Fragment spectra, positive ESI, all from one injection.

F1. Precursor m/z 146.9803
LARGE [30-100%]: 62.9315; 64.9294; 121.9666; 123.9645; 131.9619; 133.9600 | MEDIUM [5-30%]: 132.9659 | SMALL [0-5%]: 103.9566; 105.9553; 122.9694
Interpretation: Likely inorganic or metal-containing ion. Elutes at 10.0 min.

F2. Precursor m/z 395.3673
LARGE [30-100%]: 133.1008 [C10H13+]; 145.1005; 147.1162; 159.1170 [C12H15+]; 395.3665 [C29H47+ (precursor)] | MEDIUM [5-30%]: 81.0695 [C6H9+]; 91.0586; 93.0708 [C7H9+]; 95.0864 [C7H11+]; 97.1010 [C7H13+]; 105.0689; 107.0864 [C8H11+]; 109.1025 [C8H13+]; 117.0705 [C9H9+]; 119.0871; 121.1013 [C9H13+]; 131.0862 [C10H11+]; 135.1153; 137.1333 [C10H17+]; 143.0862 [C11H11+]; 144.0913; 146.1050; 149.1319; 157.1013 [C12H13+]; 160.1203; 161.1334 [C12H17+]; 163.1449; 173.1317; 184.0732; 184.8881; 185.1323 [C14H17+]; 199.1482 [C15H19+]; 200.1515; 213.1657; 255.2127; 264.2693
Interpretation: C29H47+; most likely C29H50O2 as [M+H-2H2O]+. No structure assigned. Class: Steroids and steroid derivatives. This scan alone may not settle the call. Elutes at 9.8 min.

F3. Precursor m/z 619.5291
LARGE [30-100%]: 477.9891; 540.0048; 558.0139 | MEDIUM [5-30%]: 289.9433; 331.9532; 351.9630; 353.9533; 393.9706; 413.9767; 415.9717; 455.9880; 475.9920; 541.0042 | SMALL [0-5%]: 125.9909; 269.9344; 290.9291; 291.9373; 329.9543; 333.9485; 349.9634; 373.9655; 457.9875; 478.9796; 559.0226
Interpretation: The ion is C39H71O5+. Much of the strong signal is not assigned to this ion. Elutes at 10.7 min.

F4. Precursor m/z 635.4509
LARGE [30-100%]: 177.0546 [C10H9O3+] | MEDIUM [5-30%]: 145.0283 [C9H5O2+]; 178.0577
Interpretation: Tentatively COc1cc(C=CC(=O)OCCCCCCCCCCCCCCCCCCCCCCCC(=O)OCC(O)CO)ccc1O or a related isomer (C37H62O8, [M+H]+). Class: Cinnamic acids and derivatives. Elutes at 9.9 min.
Candidates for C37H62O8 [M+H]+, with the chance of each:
COc1cc(C=CC(=O)OCCCCCCCCCCCCCCCCCCCCCCCC(=O)OCC(O)CO)ccc1O: 0.24
COc1cc(C=CC(=O)OCC(O)COC(=O)CCCCCCCCCCCCCCCCCCCCCCCO)ccc1O (in silico): 0.03
not listed: 0.73

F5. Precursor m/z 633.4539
LARGE [30-100%]: 177.0551 [C10H9O3+] | MEDIUM [5-30%]: 95.0871; 105.0697 [C8H9+]; 107.0872; 109.1018 [C8H13+]; 119.0862 [C9H11+]; 121.1018 [C9H13+]; 123.1178 [C9H15+]; 133.1019 [C10H13+]; 135.1154; 145.0275; 147.1179 [C11H15+]; 149.1333 [C11H17+]; 161.1340; 163.1481 [C12H19+]; 173.1327 [C13H17+]; 175.1491 [C13H19+]; 177.1608; 178.0586; 185.1310; 187.1492 [C14H19+]; 189.1623; 195.0678; 201.1650 [C15H21+]; 203.1786; 215.1801 [C16H23+]; 217.1942; 297.2590 [C22H33+]; 337.2880; 421.3813; 631.5090 | SMALL [0-5%]: 159.1188; 199.1499; 213.1623; 229.1964 [C17H25+]; 231.2098
Interpretation: C41H61O5+; most likely C41H60O5 as [M+H]+. No structure assigned. Elutes at 10.7 min.

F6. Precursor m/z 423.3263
LARGE [30-100%]: 165.0913 [C10H13O2+] | MEDIUM [5-30%]: 81.0712; 95.0870; 107.0856 [C8H11+]; 109.1016 [C8H13+]; 121.1006; 149.1330 [C11H17+]; 164.0838 [C10H12O2+•]; 166.0950; 191.1051; 203.1078 [C13H15O2+]; 205.1224 [C13H17O2+] | SMALL [0-5%]: 135.1155; 136.0876; 137.0968 [C9H13O+]; 137.1324 [C10H17+]; 147.1176 [C11H15+]; 149.0974 [C10H13O+]; 177.0923 [C11H13O2+]
Interpretation: Best ion formula, uncertain: C29H43O2+. Class: Prenol lipids. Elutes at 10.1 min.
Candidates, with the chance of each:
Vatiquinone, CC(C)=CCCC(C)=CCCC(C)=CCCC(C)(O)CCC1=C(C)C(=O)C(C)=C(C)C1=O as [M+H-H2O]+: 0.07
CC(C=CC1C(C)CCCC1(C)C)=CC=CC1(C)CCc2c(C)c(O)c(C)c(C)c2O1 as [M+H]+: 0.06
CC(C)=CCCC(C)=CCCC(C)=CC=CC1(C)CCc2c(C)c(O)c(C)c(C)c2O1 as [M+H]+ (in silico): 0.04
not listed: 0.83

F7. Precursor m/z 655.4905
LARGE [30-100%]: 655.4914 [C39H68NaO6+ (precursor)] | MEDIUM [5-30%]: 319.2265 [C18H32NaO3+] | SMALL [0-5%]: 337.2754 [C21H37O3+]; 375.2461; 409.3448 [C27H46NaO+]
Interpretation: Best ion formula, uncertain: C39H68NaO6+. Elutes at 10.4 min.

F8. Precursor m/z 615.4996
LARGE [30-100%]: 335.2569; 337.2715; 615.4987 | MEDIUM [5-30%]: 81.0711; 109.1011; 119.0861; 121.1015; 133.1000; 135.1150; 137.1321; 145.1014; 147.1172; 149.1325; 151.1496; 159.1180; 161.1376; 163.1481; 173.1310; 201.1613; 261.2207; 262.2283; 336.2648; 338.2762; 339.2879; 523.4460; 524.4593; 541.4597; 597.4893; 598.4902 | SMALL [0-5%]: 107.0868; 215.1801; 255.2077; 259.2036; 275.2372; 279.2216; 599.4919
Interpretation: The ion is C39H67O5+. This scan alone may not settle the call. Elutes at 10.5 min.

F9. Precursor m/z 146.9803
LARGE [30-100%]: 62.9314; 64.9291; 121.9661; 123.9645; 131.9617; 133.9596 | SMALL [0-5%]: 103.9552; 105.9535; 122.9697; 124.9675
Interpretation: Likely inorganic or metal-containing ion. Elutes at 10.5 min.

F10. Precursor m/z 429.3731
LARGE [30-100%]: 165.0908 [C10H13O2+] | MEDIUM [5-30%]: 137.0972 [C9H13O+]; 149.0958 [C10H13O+]; 163.1120 [C11H15O+]; 166.0943; 177.0912 [C11H13O2+]; 191.1078 [C12H15O2+]; 205.1222 [C13H17O2+]; 219.1364; 233.1538 [C15H21O2+]; 429.3727 [C29H49O2+ (precursor)] | SMALL [0-5%]: 109.1010; 135.0811 [C9H11O+]; 159.1187; 173.1336; 175.1114 [C12H15O+]; 177.1256; 179.1066; 187.1112; 190.0950; 201.1283 [C14H17O+]; 204.1185; 215.1418
Interpretation: C29H49O2+; most likely C29H48O2 as [M+H]+. No structure assigned. Class: Prenol lipids. Elutes at 10.7 min.
Candidates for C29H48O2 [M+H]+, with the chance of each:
C=C(C)CCCC(C)CCCC(C)CCCC1(C)CCc2c(C)c(O)c(C)c(C)c2O1: 0.30
C=C(C)C(CCC(C)CCCC(C)C)CCC1(C)CCc2c(C)c(O)c(C)c(C)c2O1: 0.03
not listed: 0.67

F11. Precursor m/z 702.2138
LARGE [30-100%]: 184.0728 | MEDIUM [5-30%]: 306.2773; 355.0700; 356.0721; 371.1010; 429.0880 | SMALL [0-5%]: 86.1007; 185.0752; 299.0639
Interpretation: Likely siloxane background ion. This scan alone may not settle the call. Elutes at 10.0 min.

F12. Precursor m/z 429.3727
LARGE [30-100%]: 429.3729 [C29H49O2+ (precursor)] | MEDIUM [5-30%]: 81.0724; 95.0864 [C7H11+]; 109.1026; 145.1019 [C11H13+]; 147.1154; 159.1190; 175.1123 [C12H15O+]; 393.3508; 411.3620 [C29H47O+]; 412.3658 | SMALL [0-5%]: 97.1020 [C7H13+]; 111.1163 [C8H15+]; 119.0862 [C9H11+]; 123.1178 [C9H15+]; 125.0599 [C7H9O2+]; 131.0865 [C10H11+]; 133.1015 [C10H13+]; 135.1159; 137.1332 [C10H17+]; 149.0950; 157.0998; 160.1211; 161.1332 [C12H17+]; 163.1126 [C11H15O+]; 173.1328 [C13H17+]; 176.1140; 185.1323 [C14H17+]; 187.1487 [C14H19+]; 189.1257; 197.1332 [C15H17+]; 211.1473; 215.1425; 253.1926; 271.2064 [C19H27O+]; 394.3544
Interpretation: Tentatively CCC(CCC(C)C1CCC2C3C(=O)C=C4CC(O)CCC4(C)C3CCC12C)C(C)C or a related isomer (C29H48O2, [M+H]+). Class: Steroids and steroid derivatives. Elutes at 9.9 min.
Candidates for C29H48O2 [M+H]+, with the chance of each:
CCC(CCC(C)C1CCC2C3C(=O)C=C4CC(O)CCC4(C)C3CCC12C)C(C)C: 0.24
6alpha-hydroxystigmast-4-en-3-one, CCC(CCC(C)C1CCC2C3CC(O)C4=CC(=O)CCC4(C)C3CCC12C)C(C)C: 0.10
CCC(CCC(C)C1CCC2C3C(C=O)=C4CC(O)CCC4(C)C3CCC12C)C(C)C: 0.05
not listed: 0.61

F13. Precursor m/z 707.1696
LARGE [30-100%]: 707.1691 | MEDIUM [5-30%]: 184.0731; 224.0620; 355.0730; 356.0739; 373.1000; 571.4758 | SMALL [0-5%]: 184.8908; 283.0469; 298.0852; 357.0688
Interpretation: Likely siloxane background ion. This scan alone may not settle the call. Elutes at 10.0 min.

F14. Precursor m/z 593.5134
LARGE [30-100%]: 313.2746 [C19H37O3+]; 337.2736 | MEDIUM [5-30%]: 123.1190; 177.0544 [C10H9O3+]; 239.2349; 245.2269 [C18H29+]; 263.2376 [C18H31O+]; 314.2792; 338.2788; 575.5006; 576.5086 | SMALL [0-5%]: 95.0879; 109.1006 [C8H13+]; 121.1034; 137.1308; 147.1162; 161.1332
Interpretation: C37H69O5+; most likely C37H68O5 as [M+H]+. No structure assigned. This scan alone may not settle the call. Elutes at 10.6 min.

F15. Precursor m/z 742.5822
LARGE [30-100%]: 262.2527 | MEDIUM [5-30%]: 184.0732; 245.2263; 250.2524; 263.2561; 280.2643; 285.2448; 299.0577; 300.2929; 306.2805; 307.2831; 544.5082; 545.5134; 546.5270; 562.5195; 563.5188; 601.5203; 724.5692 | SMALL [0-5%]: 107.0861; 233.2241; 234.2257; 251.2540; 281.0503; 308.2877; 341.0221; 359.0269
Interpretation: The ion is C42H80NO9+. Elutes at 10.5 min.

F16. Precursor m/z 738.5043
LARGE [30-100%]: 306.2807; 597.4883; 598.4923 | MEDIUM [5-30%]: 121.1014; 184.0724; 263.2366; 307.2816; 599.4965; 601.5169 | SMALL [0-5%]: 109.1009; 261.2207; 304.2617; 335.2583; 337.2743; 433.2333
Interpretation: The ion is C41H73NO8P+. Elutes at 10.2 min.

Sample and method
Source given for the study: food metagenome
Mass spectrometer: maXis
This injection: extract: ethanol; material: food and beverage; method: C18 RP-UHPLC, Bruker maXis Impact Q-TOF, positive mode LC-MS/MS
Data set: Global Foodomics dataset 3500
MassIVE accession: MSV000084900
